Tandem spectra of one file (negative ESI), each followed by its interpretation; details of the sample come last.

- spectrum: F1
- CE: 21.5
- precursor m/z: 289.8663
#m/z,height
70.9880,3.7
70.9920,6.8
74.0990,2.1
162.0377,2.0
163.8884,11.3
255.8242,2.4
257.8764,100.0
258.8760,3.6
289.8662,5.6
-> Likely inorganic or metal-containing ion. A better scan would help confirm this. Eluted at 31.6 min.

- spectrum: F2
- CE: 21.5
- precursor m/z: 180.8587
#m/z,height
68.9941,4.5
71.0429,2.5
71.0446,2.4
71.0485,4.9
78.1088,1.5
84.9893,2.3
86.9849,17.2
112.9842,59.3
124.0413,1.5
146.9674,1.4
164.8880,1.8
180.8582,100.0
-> Likely inorganic or metal-containing ion. The spectrum may be mixed. Eluted at 31.6 min.

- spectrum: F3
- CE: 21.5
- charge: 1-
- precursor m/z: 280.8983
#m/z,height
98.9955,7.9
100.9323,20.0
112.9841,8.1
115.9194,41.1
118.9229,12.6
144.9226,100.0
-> Likely inorganic or metal-containing ion. Eluted at 31.6 min.

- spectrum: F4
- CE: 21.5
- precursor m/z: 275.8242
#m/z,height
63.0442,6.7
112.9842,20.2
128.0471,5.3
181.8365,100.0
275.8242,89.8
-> Likely inorganic or metal-containing ion. Eluted at 31.7 min.

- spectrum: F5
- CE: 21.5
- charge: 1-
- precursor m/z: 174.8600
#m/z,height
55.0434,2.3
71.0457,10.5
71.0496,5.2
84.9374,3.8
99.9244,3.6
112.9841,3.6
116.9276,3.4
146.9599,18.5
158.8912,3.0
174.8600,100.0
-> Likely inorganic or metal-containing ion. Eluted at 31.7 min.

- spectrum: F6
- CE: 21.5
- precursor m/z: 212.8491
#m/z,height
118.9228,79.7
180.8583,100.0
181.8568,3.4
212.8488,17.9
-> Likely inorganic or metal-containing ion. The spectrum may be mixed. Eluted at 31.7 min.

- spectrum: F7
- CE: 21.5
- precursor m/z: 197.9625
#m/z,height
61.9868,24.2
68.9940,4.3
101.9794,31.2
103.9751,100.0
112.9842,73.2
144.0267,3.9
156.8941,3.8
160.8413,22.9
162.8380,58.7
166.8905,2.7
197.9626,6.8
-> Likely inorganic or metal-containing ion. The spectrum may be mixed. Eluted at 31.7 min.

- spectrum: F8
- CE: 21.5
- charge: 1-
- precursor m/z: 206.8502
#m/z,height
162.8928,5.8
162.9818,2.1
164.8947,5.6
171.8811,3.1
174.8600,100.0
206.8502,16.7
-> Likely inorganic or metal-containing ion. Eluted at 31.7 min.

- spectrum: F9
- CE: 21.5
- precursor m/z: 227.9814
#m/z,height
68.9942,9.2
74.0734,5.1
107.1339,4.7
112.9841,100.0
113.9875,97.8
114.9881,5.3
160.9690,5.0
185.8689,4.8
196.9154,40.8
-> Likely inorganic or metal-containing ion. Eluted at 31.7 min.

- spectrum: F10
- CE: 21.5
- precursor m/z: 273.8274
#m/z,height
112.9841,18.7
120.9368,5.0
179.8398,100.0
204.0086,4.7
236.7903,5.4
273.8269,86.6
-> Likely inorganic or metal-containing ion. Eluted at 31.7 min.

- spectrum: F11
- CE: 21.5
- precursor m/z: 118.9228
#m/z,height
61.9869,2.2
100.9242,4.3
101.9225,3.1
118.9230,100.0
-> Likely inorganic or metal-containing ion. A better scan would help confirm this. Eluted at 31.7 min.

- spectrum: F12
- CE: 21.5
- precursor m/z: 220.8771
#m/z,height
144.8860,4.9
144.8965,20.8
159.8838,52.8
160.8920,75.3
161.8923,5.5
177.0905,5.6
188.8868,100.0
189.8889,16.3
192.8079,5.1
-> Likely inorganic or metal-containing ion. Eluted at 31.7 min.

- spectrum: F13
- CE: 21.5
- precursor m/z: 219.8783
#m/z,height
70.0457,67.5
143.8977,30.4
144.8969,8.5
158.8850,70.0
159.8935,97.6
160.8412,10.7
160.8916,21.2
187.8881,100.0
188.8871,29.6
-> Likely inorganic or metal-containing ion. Eluted at 31.7 min.

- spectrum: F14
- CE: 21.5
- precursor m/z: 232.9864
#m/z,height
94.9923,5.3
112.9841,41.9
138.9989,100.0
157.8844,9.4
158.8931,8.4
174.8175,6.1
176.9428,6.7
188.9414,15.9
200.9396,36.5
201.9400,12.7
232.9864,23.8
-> Likely inorganic or metal-containing ion. The spectrum may be mixed. Eluted at 31.7 min.

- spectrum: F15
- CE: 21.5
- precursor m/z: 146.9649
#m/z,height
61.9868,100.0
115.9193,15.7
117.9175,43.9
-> Likely inorganic or metal-containing ion. A better scan would help confirm this. The spectrum may be mixed. Eluted at 31.7 min.

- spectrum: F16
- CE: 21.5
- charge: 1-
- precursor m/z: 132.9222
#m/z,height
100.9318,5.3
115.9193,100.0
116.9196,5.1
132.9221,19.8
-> Likely inorganic or metal-containing ion. A better scan would help confirm this. Eluted at 31.7 min.

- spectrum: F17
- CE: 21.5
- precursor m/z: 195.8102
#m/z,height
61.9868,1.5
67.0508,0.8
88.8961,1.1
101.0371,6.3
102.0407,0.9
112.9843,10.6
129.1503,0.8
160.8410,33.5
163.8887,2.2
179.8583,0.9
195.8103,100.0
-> Likely inorganic or metal-containing ion. Eluted at 31.7 min.

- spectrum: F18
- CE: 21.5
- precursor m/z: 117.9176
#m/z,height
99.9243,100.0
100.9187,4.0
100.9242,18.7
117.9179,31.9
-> Likely inorganic or metal-containing ion. A better scan would help confirm this. The spectrum may be mixed. Eluted at 31.7 min.

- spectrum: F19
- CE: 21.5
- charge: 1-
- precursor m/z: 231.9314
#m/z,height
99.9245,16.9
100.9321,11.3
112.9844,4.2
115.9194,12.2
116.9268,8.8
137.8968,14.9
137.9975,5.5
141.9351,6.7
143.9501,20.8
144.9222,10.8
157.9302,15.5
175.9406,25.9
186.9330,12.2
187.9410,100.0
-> Likely inorganic or metal-containing ion. Eluted at 31.7 min.

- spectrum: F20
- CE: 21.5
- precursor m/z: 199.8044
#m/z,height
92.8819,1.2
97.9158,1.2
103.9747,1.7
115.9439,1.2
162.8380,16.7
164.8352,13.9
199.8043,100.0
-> Likely inorganic or metal-containing ion. Eluted at 31.7 min.

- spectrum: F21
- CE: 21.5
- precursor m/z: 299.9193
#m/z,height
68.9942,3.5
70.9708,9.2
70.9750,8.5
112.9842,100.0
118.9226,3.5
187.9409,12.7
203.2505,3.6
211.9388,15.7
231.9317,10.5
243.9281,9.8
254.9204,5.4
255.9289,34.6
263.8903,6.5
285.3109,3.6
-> Likely inorganic or metal-containing ion. Eluted at 31.7 min.

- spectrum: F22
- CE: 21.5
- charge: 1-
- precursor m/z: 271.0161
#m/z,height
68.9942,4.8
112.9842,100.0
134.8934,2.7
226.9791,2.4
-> Likely inorganic or metal-containing ion. Eluted at 31.7 min.

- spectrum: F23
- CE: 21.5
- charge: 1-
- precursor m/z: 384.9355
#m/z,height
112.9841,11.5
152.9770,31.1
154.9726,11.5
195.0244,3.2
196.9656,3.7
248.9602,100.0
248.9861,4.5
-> Likely inorganic or metal-containing ion. Eluted at 31.7 min.

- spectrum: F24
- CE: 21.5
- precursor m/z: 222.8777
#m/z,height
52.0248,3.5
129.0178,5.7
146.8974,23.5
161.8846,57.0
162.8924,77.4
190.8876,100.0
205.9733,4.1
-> Likely inorganic or metal-containing ion. Eluted at 31.7 min.

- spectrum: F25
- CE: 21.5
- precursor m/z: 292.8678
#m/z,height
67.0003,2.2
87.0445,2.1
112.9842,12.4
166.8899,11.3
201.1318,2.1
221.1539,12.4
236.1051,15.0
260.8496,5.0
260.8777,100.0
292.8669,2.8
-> Likely inorganic or metal-containing ion. Eluted at 31.7 min.

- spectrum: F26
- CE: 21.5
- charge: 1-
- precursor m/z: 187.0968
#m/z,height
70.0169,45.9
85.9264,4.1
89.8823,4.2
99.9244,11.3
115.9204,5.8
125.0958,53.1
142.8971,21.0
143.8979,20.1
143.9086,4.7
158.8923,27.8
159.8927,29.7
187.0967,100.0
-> Likely inorganic or metal-containing ion. A better scan would help confirm this. Eluted at 31.7 min.

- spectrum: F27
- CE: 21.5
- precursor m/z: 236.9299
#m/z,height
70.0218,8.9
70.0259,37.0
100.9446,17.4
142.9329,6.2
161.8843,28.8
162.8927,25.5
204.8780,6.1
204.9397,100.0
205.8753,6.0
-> Likely inorganic or metal-containing ion. Eluted at 31.7 min.

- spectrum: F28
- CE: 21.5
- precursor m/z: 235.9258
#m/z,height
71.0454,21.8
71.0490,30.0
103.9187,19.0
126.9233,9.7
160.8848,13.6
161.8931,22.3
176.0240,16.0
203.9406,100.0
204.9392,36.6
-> Likely inorganic or metal-containing ion. Eluted at 31.7 min.

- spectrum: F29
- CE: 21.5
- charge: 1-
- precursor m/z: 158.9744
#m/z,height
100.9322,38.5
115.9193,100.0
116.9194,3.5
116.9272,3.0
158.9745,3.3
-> Likely inorganic or metal-containing ion. Eluted at 31.8 min.

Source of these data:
Organism: Solanum lycopersicum
Acquired on: Thermo Q Exactive Plus Orbitrap
Preparation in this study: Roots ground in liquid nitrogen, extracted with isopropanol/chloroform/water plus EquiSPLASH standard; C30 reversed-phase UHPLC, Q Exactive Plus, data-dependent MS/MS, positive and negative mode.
Strain: Moneymaker
Treatment: control (no waterlogging)
Extract: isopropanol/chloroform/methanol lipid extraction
Material: roots
Method: C30 reversed phase, negative mode
Study: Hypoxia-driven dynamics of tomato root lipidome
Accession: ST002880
